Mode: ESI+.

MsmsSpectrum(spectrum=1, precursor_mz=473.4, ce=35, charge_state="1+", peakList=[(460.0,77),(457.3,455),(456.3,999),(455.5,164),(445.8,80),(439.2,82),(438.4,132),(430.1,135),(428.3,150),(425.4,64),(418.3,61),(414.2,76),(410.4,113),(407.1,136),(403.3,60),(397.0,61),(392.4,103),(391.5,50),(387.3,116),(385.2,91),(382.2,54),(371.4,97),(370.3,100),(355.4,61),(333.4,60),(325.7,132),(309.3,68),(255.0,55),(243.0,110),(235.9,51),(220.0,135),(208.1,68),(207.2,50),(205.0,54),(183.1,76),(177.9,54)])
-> Tentative composition C30H49O4+. The call may need more than this one scan. tR 93.2 min.

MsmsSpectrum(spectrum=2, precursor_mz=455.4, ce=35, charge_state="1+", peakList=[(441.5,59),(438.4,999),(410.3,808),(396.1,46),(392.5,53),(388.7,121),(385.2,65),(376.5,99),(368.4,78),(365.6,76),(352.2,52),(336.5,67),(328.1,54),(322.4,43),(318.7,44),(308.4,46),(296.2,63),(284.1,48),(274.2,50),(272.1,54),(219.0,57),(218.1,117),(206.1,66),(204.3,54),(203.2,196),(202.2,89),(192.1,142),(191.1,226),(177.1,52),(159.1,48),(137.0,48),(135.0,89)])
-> Tentative composition C30H47O3+. The call may need more than this one scan. tR 93.3 min.

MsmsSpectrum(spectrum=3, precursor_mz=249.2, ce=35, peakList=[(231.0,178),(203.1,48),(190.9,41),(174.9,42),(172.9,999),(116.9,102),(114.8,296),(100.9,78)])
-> Tentative composition C13H29O4+. The call may need more than this one scan. tR 92.9 min.

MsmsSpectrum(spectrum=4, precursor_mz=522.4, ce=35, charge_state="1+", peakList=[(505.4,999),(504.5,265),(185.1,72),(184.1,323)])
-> Tentative composition C26H53NO7P+. The call may need more than this one scan. tR 93.6 min.

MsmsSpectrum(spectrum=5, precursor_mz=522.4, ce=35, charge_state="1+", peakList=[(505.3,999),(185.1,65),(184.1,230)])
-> Tentative composition C26H53NO7P+. The call may need more than this one scan. (p = 0.79). tR 93.7 min.

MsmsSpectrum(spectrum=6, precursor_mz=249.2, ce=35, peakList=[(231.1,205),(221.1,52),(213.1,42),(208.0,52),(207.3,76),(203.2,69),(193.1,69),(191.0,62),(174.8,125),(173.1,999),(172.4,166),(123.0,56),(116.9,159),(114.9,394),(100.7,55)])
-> Tentative composition C13H29O4+. The call may need more than this one scan. tR 92.8 min.

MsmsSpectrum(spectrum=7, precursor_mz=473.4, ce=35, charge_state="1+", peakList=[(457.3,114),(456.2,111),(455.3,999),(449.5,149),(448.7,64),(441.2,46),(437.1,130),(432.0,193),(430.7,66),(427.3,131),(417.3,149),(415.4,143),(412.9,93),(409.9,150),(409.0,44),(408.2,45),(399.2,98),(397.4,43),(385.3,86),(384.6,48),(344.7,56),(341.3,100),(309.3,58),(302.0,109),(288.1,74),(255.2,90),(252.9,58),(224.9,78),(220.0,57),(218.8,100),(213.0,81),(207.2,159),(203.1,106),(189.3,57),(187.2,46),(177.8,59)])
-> Tentative composition C30H49O4+. The call may need more than this one scan. tR 93.1 min.

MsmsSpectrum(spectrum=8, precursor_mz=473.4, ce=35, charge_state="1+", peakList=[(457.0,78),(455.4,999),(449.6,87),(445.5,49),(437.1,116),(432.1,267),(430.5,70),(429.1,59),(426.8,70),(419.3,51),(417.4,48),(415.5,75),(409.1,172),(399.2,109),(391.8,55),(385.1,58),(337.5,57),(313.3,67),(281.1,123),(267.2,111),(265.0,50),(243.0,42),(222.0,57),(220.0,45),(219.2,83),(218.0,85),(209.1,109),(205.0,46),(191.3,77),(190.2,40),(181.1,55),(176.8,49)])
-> Tentative composition C30H49O4+. The call may need more than this one scan. tR 93.5 min.

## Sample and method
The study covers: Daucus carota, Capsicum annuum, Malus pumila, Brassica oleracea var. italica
MS platform: LTQ-FT (Thermo Fisher Scientific)
Sample: tissue: fruit; organism: Fragaria x ananassa; isolate: KDRI2022_SE62_KP015
Title: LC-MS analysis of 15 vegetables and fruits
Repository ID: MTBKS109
